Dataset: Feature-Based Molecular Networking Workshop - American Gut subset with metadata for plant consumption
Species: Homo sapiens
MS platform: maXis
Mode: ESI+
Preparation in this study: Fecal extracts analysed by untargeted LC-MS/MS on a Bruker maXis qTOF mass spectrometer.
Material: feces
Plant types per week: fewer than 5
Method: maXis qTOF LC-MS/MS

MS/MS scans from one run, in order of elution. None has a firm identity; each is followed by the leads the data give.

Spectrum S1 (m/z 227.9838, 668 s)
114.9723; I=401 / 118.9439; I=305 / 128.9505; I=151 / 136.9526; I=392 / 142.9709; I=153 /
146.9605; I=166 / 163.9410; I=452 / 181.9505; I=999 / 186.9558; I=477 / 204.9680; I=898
Reads as inorganic or metal-containing ion. Confidence 0.80.

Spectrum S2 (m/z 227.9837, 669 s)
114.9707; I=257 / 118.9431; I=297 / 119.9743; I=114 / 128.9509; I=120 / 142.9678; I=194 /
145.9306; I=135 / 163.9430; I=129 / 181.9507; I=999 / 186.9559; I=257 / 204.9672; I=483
Reads as inorganic or metal-containing ion. Confidence 0.80.

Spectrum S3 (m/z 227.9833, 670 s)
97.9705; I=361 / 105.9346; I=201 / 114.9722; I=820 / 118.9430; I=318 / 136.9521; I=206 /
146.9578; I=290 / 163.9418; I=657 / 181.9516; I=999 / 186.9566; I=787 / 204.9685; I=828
Reads as inorganic or metal-containing ion. Confidence 0.80.

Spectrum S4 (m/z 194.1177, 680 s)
85.9443; I=71 / 107.9627; I=91 / 124.0756; I=91 (C7H10NO+ (loss of C4H6O)) / 130.9900; I=68 / 135.0457; I=366 (C8H7O2+ (loss of C3H9N)) /
137.0608; I=114 (C8H9O2+ (loss of C3H7N)) / 188.9507; I=45 / 194.1176; I=999 (C11H16NO2+ (precursor))
C11H16NO2+; most likely C11H15NO2 as [M+H]+. No structure assigned. Confidence 0.73.
Candidates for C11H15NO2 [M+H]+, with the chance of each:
  CC(N)C(C)c1ccc2cc1OCO2, p=0.14
  1,3-Benzodioxolylbutanamine, CCC(N)Cc1ccc2c(c1)OCO2, p=0.04
  N-(1,3-benzodioxol-5-ylmethyl)propan-2-amine, CC(C)NCc1ccc2c(c1)OCO2, p=0.03
  not listed, p=0.79

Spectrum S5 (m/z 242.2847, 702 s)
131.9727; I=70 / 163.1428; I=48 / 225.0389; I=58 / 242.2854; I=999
Composition C16H36N+; not identified further.

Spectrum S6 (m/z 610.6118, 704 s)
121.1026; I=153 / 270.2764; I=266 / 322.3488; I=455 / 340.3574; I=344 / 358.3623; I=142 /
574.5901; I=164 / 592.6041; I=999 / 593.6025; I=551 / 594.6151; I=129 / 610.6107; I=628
Neutral losses: H2O to 592.6041, 2 H2O to 574.5901. Fragments with one fitting formula: 121.1026 C9H13+.

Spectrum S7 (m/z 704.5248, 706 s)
95.0899; I=82 / 109.1016; I=67 (C8H13+) / 115.0536; I=62 / 124.9990; I=161 / 135.1210; I=84 /
184.0736; I=917 (C5H15NO4P+) / 185.0766; I=62 / 563.5034; I=999 (C36H67O4+ (loss of C2H8NO4P)) / 564.5076; I=196 / 659.2657; I=60
Ion formula probably C38H75NO8P+. This scan alone may not settle the call. Confidence 0.89.

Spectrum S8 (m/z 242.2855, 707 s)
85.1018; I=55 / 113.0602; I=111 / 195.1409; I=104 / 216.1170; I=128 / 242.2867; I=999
Ion formula probably C16H36N+.

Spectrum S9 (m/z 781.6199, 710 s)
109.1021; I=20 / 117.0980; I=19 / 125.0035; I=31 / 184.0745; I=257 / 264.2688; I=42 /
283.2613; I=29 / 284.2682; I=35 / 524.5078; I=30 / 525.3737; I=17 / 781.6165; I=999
Fragments with one fitting formula: 109.1021 C8H13+.

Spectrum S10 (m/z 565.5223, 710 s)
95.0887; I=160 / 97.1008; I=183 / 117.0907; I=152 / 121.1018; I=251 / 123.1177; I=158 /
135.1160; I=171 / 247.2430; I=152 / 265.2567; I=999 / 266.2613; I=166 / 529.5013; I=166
Ion formula probably C36H69O4+. This scan alone may not settle the call.

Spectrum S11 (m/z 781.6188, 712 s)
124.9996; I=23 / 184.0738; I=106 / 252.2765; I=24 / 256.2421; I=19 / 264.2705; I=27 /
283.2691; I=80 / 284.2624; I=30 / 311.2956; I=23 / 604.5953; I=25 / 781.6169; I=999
Not annotated.

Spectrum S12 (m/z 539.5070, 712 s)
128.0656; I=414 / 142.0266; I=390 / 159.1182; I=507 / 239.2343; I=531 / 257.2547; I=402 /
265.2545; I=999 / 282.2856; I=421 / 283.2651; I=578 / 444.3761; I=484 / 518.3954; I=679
Fragments with one fitting formula: 159.1182 C12H15+.

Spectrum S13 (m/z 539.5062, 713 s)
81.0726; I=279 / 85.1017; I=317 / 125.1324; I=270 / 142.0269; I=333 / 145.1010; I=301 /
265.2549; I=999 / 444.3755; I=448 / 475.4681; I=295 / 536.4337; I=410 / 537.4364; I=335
Ion formula probably C34H67O4+.

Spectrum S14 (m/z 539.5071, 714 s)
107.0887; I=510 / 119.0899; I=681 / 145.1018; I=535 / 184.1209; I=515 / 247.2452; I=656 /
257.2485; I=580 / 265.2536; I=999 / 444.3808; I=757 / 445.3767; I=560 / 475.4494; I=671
Fragments with one fitting formula: 145.1018 C11H13+.

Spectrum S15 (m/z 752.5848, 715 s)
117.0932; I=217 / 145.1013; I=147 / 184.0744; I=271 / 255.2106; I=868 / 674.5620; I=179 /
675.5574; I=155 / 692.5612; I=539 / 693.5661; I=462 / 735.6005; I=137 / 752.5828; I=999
Fragments with one fitting formula: 145.1013 C11H13+.

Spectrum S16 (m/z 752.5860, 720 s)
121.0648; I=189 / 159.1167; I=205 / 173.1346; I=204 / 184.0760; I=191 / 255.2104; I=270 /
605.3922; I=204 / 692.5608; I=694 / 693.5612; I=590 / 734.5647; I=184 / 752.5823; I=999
No confident match or formula.

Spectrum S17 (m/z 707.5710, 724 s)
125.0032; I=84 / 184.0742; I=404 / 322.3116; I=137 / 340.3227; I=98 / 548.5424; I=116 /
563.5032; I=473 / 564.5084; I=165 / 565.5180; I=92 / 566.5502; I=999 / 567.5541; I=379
Composition C38H80N2O7P+; not identified further.

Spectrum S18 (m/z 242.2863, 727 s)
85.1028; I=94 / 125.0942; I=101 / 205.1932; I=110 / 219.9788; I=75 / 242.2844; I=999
Ion formula probably C16H36N+. This scan alone may not settle the call.

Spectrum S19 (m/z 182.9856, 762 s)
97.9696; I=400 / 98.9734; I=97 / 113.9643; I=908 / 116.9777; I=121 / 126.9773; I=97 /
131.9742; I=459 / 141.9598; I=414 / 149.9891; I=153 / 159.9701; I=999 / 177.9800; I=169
Reads as inorganic or metal-containing ion. Confidence 0.80.

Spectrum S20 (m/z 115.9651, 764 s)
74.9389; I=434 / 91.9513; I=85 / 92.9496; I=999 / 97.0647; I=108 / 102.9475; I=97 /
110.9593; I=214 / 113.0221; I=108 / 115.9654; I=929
Reads as inorganic or metal-containing ion. Confidence 0.80.

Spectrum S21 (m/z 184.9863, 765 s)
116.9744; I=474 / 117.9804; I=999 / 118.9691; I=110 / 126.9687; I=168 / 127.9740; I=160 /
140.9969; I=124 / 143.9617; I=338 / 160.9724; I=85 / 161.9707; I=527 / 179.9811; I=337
Reads as inorganic or metal-containing ion. Confidence 0.80.

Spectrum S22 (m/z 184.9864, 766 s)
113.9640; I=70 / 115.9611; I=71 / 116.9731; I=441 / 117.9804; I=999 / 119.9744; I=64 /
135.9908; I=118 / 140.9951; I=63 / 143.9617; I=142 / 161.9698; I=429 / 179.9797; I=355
Reads as inorganic or metal-containing ion. Confidence 0.80.

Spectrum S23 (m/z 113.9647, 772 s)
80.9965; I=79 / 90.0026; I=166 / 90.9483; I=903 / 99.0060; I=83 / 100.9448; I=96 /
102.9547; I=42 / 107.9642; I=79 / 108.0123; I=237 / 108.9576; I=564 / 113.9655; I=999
Reads as inorganic or metal-containing ion. Confidence 0.80.

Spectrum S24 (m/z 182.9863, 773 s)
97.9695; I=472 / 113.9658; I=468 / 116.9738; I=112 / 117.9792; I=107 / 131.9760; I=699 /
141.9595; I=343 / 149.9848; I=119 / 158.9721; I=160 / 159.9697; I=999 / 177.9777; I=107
Reads as inorganic or metal-containing ion. Confidence 0.80.

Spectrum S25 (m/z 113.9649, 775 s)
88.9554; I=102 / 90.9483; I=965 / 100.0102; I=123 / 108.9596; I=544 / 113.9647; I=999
Likely iron adduct ion: FeC2H4NO+. Confidence 0.96.

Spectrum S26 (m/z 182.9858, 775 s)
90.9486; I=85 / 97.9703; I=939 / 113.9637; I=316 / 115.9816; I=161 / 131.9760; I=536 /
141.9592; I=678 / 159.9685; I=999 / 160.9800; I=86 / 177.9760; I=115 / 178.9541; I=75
Reads as inorganic or metal-containing ion. Confidence 0.80.

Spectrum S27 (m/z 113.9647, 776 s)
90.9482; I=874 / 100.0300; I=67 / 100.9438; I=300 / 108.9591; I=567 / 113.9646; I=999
Likely iron adduct ion: FeC2H4NO+. Confidence 0.96.

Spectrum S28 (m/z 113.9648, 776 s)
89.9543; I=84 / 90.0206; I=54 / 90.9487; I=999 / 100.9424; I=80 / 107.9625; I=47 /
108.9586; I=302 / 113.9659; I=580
Likely iron adduct ion: FeC2H4NO+. Confidence 0.96.

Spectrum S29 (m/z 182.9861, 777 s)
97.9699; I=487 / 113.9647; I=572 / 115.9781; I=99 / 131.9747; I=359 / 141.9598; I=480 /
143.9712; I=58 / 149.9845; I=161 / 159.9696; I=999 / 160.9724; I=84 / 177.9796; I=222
Reads as inorganic or metal-containing ion. Confidence 0.80.

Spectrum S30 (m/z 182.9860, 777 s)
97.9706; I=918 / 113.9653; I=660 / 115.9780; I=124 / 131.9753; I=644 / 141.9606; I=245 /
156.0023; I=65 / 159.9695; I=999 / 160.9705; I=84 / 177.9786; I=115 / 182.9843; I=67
Reads as inorganic or metal-containing ion. Confidence 0.80.

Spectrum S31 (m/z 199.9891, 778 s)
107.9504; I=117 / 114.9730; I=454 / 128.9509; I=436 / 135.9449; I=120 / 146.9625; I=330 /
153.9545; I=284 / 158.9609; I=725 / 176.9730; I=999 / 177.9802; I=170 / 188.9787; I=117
Reads as inorganic or metal-containing ion. Confidence 0.80.

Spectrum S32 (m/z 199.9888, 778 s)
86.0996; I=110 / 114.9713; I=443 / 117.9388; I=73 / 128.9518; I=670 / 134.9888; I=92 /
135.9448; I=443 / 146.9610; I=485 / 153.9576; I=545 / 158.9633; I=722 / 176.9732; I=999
Reads as inorganic or metal-containing ion. Confidence 0.80.

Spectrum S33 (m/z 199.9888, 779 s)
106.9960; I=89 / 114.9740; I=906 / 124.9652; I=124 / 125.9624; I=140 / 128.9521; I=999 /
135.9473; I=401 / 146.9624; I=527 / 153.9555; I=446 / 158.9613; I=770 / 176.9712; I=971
Reads as inorganic or metal-containing ion. Confidence 0.80.

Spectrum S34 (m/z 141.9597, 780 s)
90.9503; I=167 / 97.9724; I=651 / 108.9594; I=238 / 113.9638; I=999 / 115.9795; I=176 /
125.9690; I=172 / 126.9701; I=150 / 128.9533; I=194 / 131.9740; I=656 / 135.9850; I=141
Reads as inorganic or metal-containing ion. Confidence 0.80.
